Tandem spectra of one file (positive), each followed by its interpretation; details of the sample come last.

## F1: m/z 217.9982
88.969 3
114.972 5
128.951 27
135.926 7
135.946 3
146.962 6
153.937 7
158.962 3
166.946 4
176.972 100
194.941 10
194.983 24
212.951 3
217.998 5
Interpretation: Reads as inorganic or metal-containing ion. (p = 0.80). It comes off at 586 s.

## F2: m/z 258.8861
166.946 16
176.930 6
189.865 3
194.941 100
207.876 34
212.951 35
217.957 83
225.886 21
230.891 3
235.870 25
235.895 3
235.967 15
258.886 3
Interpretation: Reads as inorganic or metal-containing ion. (p = 0.80). It comes off at 590 s.

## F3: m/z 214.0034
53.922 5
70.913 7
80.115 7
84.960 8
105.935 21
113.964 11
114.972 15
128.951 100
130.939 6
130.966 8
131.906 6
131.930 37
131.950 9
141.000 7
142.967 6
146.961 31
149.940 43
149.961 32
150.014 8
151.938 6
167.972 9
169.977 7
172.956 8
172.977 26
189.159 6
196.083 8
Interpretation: Reads as inorganic or metal-containing ion. (p = 0.80). It comes off at 586 s.

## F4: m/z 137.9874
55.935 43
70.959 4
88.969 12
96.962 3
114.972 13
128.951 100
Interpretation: Reads as inorganic or metal-containing ion. (p = 0.80). It comes off at 588 s.

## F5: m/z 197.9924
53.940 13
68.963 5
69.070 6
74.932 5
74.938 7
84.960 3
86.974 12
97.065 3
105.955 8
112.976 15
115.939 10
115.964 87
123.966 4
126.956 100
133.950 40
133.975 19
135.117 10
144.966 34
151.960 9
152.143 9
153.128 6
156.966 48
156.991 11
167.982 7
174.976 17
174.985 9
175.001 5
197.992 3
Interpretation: Reads as inorganic or metal-containing ion. (p = 0.80). It comes off at 587 s.

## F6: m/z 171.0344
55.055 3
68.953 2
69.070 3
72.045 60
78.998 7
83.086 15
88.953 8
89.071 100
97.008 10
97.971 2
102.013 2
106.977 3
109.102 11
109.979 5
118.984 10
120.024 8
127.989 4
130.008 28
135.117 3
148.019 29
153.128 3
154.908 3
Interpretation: Unknown. It comes off at 587 s.

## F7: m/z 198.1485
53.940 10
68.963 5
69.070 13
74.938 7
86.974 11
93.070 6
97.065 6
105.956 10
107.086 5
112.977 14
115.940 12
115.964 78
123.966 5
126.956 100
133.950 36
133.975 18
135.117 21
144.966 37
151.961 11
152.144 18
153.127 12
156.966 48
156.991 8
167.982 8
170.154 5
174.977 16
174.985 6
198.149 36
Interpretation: Ion formula probably C11H20NO2+. Some main peaks are unassigned, so the spectrum may be mixed. It comes off at 584 s.

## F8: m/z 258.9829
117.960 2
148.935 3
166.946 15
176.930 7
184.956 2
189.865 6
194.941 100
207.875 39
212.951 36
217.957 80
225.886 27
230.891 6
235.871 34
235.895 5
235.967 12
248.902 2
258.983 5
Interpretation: Reads as inorganic or metal-containing ion. (p = 0.80). It comes off at 586 s.

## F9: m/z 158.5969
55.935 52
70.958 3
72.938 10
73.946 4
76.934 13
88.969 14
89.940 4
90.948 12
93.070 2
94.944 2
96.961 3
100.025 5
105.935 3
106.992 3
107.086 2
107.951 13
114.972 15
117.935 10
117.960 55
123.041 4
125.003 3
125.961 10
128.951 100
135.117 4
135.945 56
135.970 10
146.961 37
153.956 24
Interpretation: Reads as inorganic or metal-containing ion. (p = 0.65). It comes off at 583 s.

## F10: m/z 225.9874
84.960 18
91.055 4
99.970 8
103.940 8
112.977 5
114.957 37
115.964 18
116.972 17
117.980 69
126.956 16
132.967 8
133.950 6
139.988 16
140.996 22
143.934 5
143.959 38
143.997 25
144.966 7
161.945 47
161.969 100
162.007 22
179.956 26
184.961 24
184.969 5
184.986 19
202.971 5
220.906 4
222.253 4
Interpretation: Reads as inorganic or metal-containing ion. (p = 0.80). It comes off at 589 s.

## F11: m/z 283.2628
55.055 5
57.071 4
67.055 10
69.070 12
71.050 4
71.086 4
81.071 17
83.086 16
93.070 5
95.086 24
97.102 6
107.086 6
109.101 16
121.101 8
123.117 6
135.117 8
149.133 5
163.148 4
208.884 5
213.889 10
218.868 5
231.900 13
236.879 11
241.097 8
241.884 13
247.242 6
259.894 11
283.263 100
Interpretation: C18H35O2+; most likely C18H34O2 as [M+H]+. No structure assigned. (p = 0.71). It comes off at 585 s.
Peak assignments: 283.263: C18H35O2+ precursor; 149.133: C11H17+; 135.117: C10H15+; 123.117: C9H15+; 121.101: C9H13+; 109.101: C8H13+; 107.086: C8H11+; 97.102: C7H13+; 95.086: C7H11+; 93.070: C7H9+; 83.086: C6H11+; 81.071: C6H9+; 71.086: C5H11+; 71.050: C4H7O+; 69.070: C5H9+; 67.055: C5H7+; 57.071: C4H9+; 55.055: C4H7+

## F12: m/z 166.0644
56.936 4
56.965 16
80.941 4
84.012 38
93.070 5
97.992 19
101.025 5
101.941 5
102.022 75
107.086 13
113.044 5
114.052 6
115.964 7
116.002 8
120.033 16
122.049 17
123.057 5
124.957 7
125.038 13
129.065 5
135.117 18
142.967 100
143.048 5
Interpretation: By mass alone: 93.070 C7H9+. It comes off at 590 s.

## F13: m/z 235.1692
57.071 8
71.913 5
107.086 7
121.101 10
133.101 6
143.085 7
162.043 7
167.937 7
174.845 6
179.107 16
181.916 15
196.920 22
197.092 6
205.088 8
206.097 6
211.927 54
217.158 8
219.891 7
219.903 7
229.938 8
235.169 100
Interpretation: C15H23O2+; most likely C15H22O2 as [M+H]+. No structure assigned. It comes off at 587 s.

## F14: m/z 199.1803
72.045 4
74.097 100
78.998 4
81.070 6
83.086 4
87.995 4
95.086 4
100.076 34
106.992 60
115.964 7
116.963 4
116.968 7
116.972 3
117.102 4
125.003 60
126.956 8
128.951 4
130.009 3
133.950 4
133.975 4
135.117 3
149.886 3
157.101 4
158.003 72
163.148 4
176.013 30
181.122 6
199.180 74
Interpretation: Ion formula probably C11H23N2O+. It comes off at 587 s.

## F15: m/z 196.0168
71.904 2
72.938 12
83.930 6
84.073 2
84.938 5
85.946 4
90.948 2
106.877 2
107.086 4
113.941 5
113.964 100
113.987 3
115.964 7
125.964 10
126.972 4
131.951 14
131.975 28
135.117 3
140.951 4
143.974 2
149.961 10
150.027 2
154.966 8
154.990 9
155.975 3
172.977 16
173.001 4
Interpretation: Reads as inorganic or metal-containing ion. (p = 0.80). It comes off at 590 s.

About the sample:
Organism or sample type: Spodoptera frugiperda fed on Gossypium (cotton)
Instrument: Q Exactive
Preparation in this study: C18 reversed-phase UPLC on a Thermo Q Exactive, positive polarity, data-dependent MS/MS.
This injection: method: C18 reversed phase UPLC, positive mode, Q Exactive; material: larval faeces
Project: Massive Cotton pos gutcontent faeces
Accession: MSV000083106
